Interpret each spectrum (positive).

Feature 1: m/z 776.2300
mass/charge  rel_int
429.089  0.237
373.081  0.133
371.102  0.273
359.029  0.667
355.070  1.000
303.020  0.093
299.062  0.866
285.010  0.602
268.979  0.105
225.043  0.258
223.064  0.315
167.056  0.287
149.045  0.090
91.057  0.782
Likely siloxane background ion. Observed at 760 s.

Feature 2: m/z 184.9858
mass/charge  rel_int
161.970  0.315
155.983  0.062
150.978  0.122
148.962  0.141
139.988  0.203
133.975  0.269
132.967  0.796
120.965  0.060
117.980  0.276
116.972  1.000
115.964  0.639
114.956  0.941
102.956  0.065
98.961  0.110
Likely inorganic or metal-containing ion. Observed at 710 s.

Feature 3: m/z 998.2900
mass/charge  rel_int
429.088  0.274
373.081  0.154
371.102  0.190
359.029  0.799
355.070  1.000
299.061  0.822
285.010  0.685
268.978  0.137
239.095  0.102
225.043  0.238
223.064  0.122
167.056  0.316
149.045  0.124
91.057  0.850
Likely siloxane background ion. Observed at 744 s.

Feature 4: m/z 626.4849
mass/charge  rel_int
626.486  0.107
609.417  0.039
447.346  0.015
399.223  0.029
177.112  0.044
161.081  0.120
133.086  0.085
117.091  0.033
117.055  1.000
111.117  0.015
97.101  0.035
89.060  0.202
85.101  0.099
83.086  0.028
[M+NH4]+ of C32H64O10; a weak lead is CCCCCCCCCCCCCCCOCCOCCOCCOCCOCCOCCOCCOCC(=O)OC or something close to it. Class: Carboxylic acids and derivatives. Observed at 702 s.
Possible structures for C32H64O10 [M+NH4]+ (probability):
CCCCCCCCCCCCCCCOCCOCCOCCOCCOCCOCCOCCOCC(=O)OC (57%)
CCCCCCCCCCCCCCCOCCOCCOCCOCCOCCOCCOCCOCCC(=O)O (5%)
none of these (38%)

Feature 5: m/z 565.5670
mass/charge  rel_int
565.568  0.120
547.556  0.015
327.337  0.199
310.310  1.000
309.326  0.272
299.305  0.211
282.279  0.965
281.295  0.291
[M+H]+ of C36H72N2O2; probably N-[2-(hexadecanoylamino)ethyl]octadecanamide, CCCCCCCCCCCCCCCCCC(=O)NCCNC(=O)CCCCCCCCCCCCCCC or a near isomer. Class: Fatty Acyls. Observed at 735 s.
Possible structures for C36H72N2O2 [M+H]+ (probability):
N-[2-(hexadecanoylamino)ethyl]octadecanamide, CCCCCCCCCCCCCCCCCC(=O)NCCNC(=O)CCCCCCCCCCCCCCC (73%)
none of these (27%)

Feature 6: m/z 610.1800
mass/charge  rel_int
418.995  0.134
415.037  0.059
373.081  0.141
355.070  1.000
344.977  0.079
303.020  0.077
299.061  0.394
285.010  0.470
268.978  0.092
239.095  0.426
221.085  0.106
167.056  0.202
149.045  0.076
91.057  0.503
Likely siloxane background ion. Observed at 730 s.

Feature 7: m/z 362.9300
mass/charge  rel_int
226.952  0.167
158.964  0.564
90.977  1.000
Probably not a sample metabolite as such: salt cluster ion, C2H9O10SNa6+. Observed at 748 s.

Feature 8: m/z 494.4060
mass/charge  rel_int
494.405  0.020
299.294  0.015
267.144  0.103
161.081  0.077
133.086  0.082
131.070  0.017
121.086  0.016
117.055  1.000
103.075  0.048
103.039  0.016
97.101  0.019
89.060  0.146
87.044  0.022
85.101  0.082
[M+NH4]+ of C26H52O7; a weak lead is CCCCCCCCCCCCCCCOCCOCCOCCOCCOCC(=O)OC or something close to it. Class: Carboxylic acids and derivatives. Observed at 706 s.
Possible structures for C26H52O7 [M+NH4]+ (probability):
CCCCCCCCCCCCCCCOCCOCCOCCOCCOCC(=O)OC (70%)
none of these (30%)

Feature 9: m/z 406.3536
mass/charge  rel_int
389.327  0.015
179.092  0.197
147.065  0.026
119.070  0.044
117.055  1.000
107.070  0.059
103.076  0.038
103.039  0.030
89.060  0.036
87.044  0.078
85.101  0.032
[M+NH4]+ of C22H44O5; a weak lead is methyl 2-[2-(2-pentadecoxyethoxy)ethoxy]acetate, CCCCCCCCCCCCCCCOCCOCCOCC(=O)OC or something close to it. Observed at 709 s.
Possible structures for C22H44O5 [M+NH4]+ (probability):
methyl 2-[2-(2-pentadecoxyethoxy)ethoxy]acetate, CCCCCCCCCCCCCCCOCCOCCOCC(=O)OC (57%)
none of these (43%)

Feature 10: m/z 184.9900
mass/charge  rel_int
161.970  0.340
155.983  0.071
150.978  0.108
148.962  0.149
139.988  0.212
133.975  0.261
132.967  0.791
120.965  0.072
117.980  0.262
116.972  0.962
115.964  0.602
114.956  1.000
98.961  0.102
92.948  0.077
Likely inorganic or metal-containing ion. Observed at 704 s.

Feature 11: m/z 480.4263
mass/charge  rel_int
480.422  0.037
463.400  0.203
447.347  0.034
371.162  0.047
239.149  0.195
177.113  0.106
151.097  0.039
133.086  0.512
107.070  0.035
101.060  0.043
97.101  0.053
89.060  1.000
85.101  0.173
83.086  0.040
[M+NH4]+ of C26H54O6; a weak lead is 2-[2-[2-[2-(2-hexadecoxyethoxy)ethoxy]ethoxy]ethoxy]ethanol, CCCCCCCCCCCCCCCCOCCOCCOCCOCCOCCO or something close to it. Class: Organooxygen compounds. Observed at 712 s.
Possible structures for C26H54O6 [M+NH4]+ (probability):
2-[2-[2-[2-(2-hexadecoxyethoxy)ethoxy]ethoxy]ethoxy]ethanol, CCCCCCCCCCCCCCCCOCCOCCOCCOCCOCCO (69%)
none of these (31%)

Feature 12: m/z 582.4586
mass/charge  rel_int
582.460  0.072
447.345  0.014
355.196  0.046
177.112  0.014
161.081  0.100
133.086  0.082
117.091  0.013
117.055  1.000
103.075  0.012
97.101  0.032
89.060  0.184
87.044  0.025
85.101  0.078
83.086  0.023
[M+NH4]+ of C30H60O9; probably CCCCCCCCCCCCCCCOCCOCCOCCOCCOCCOCCOCC(=O)OC or a near isomer. Class: Carboxylic acids and derivatives. Observed at 704 s.
Possible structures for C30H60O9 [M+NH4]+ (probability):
CCCCCCCCCCCCCCCOCCOCCOCCOCCOCCOCCOCC(=O)OC (72%)
none of these (28%)

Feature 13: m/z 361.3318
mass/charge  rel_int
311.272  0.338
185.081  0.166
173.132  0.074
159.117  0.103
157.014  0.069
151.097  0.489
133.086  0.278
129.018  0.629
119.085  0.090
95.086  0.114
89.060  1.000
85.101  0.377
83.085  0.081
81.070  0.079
[M+H]+ of C21H44O4; a weak lead is 2-[2-(2-pentadecoxyethoxy)ethoxy]ethanol, CCCCCCCCCCCCCCCOCCOCCOCCO or something close to it. Class: Organooxygen compounds. Observed at 698 s.
Possible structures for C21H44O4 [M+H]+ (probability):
2-[2-(2-pentadecoxyethoxy)ethoxy]ethanol, CCCCCCCCCCCCCCCOCCOCCOCCO (43%)
none of these (57%)

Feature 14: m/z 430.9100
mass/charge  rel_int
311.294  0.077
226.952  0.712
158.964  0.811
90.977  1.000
Likely inorganic or metal-containing ion. Observed at 737 s.

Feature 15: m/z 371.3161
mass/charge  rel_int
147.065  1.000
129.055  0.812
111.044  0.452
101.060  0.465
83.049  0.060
Likely Di(2-ethylhexyl) adipate, CCCCC(CC)COC(=O)CCCCC(=O)OCC(CC)CCCC (C22H42O4, [M+H]+). Class: Fatty Acyls. Observed at 714 s.
Possible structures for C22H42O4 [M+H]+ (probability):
Di(2-ethylhexyl) adipate, CCCCC(CC)COC(=O)CCCCC(=O)OCC(CC)CCCC (71%)
bis(2,2,4-trimethylpentyl) hexanedioate, CC(C)CC(C)(C)COC(=O)CCCCC(=O)OCC(C)(C)CC(C)C (5%)
Dioctyl adipate, CCCCCCCCOC(=O)CCCCC(=O)OCCCCCCCC (4%)
none of these (20%)

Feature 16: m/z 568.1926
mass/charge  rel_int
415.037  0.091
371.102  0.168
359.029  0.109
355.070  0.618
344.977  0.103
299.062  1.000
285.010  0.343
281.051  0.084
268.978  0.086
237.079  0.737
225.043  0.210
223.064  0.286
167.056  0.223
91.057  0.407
Likely siloxane background ion. Observed at 706 s.

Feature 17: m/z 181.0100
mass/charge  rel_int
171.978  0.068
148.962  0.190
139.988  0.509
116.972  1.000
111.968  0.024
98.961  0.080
Likely inorganic or metal-containing ion. Observed at 705 s.

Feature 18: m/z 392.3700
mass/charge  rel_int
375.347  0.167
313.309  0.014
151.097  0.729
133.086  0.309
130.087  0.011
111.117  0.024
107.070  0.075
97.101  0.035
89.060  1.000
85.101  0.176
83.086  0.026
Low-mass fragments fit 151.097 C6H15O4+, 133.086 C6H13O3+, 89.060 C4H9O2+. Possible markers: 133.086 (polyethylene glycol unit), 89.060 (polyethylene glycol unit). Observed at 714 s.

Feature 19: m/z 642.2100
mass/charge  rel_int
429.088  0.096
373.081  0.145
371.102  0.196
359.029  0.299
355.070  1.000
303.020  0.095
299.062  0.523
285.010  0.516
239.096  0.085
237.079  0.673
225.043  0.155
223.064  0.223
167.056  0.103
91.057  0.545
Likely siloxane background ion. Observed at 743 s.

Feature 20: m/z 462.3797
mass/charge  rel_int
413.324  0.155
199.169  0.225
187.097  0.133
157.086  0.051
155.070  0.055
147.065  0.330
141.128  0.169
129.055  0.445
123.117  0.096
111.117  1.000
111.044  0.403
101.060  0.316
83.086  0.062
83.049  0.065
Ion formula probably C25H52NO6+. This scan alone may not settle the call. Observed at 708 s.

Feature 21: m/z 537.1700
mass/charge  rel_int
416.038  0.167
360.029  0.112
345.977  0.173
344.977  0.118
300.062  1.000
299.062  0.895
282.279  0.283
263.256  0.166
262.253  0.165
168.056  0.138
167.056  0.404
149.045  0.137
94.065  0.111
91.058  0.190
Low-mass fragments fit 168.056 C10H6N3+, 149.045 C5H9O5+, 94.065 C6H8N+. Observed at 725 s.

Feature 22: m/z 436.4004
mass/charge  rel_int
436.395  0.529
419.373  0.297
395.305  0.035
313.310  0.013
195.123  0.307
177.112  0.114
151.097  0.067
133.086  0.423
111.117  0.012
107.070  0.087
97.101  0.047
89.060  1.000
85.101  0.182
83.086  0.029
Neutral losses: NH3 to 419.373. Low-mass fragments fit 133.086 C6H13O3+, 89.060 C4H9O2+, 85.101 C6H13+. Possible markers: 133.086 (polyethylene glycol unit), 89.060 (polyethylene glycol unit). Observed at 712 s.

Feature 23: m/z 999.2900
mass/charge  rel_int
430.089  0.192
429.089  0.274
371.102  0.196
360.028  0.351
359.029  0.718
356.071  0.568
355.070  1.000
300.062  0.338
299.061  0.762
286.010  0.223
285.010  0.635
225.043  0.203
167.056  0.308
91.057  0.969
Likely siloxane background ion. Observed at 738 s.

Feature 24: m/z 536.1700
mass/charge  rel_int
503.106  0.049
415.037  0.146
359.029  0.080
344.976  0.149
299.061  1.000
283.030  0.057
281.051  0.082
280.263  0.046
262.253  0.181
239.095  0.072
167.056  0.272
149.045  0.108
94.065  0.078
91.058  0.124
Likely siloxane background ion. Observed at 725 s.

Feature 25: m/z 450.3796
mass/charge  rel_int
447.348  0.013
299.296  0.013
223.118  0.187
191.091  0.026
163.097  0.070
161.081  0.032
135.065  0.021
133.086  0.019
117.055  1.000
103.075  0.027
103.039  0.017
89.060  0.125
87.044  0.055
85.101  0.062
[M+NH4]+ of C24H48O6; probably methyl 2-[2-[2-(2-pentadecoxyethoxy)ethoxy]ethoxy]acetate, CCCCCCCCCCCCCCCOCCOCCOCCOCC(=O)OC or a near isomer. Class: Carboxylic acids and derivatives. Observed at 707 s.
Possible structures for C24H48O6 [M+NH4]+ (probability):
methyl 2-[2-[2-(2-pentadecoxyethoxy)ethoxy]ethoxy]acetate, CCCCCCCCCCCCCCCOCCOCCOCCOCC(=O)OC (72%)
none of these (28%)

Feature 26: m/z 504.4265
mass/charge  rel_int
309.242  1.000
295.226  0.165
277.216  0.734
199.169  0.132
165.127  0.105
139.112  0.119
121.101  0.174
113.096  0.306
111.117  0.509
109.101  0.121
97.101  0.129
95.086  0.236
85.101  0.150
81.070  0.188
Ion formula probably C28H58NO6+. This scan alone may not settle the call. Observed at 699 s.

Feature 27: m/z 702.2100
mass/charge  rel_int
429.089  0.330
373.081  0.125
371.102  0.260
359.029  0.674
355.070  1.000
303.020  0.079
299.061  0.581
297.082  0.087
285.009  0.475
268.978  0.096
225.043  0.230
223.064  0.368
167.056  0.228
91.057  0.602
Likely siloxane background ion. Observed at 720 s.

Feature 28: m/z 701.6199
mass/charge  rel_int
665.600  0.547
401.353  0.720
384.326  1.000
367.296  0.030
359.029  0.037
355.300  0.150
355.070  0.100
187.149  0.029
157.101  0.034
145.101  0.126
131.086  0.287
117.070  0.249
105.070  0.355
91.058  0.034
[M+H]+ of C44H80N2O4; a weak lead is CCCCCCC(O)CCCCCCCCCCC(=O)NCc1cccc(CNC(=O)CCCCCCCCCCC(O)CCCCCC)c1 or something close to it. Class: Fatty Acyls. Observed at 727 s.
Possible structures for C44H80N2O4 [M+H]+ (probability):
CCCCCCC(O)CCCCCCCCCCC(=O)NCc1cccc(CNC(=O)CCCCCCCCCCC(O)CCCCCC)c1 (53%)
none of these (47%)

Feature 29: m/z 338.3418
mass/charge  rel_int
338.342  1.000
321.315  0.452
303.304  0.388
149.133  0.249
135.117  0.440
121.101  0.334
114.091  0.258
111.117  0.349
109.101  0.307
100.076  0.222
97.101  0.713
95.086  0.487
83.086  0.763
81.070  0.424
Ion C22H44NO+, likely [M+H]+ of C22H43NO; structure open. Class: Fatty Acyls. Observed at 742 s.

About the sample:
Source given for the study: environmental samples
Acquired on: Q Exactive
Preparation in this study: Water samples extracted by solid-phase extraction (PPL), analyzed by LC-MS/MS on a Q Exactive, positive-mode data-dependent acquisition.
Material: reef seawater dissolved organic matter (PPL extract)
Setting: coral reef, Moorea
Extract: solid-phase extraction (PPL)
Project: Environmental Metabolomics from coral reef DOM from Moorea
